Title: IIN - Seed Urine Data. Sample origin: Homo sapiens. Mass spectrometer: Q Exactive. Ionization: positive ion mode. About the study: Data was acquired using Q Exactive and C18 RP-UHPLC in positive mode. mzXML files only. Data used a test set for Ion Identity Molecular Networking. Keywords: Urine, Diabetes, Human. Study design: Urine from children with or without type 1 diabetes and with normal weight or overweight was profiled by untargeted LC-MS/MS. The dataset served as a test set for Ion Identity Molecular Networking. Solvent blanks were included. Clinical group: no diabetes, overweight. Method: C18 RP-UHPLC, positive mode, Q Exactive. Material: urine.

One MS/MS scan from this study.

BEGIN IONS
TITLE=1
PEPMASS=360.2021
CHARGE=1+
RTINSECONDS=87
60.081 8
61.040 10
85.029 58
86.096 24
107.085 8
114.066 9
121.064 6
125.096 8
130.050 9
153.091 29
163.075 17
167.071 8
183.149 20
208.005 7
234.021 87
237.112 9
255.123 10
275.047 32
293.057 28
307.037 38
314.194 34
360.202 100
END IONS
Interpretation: Ion formula C17H30NO7+; adduct and structure open. This scan alone may not settle the call.
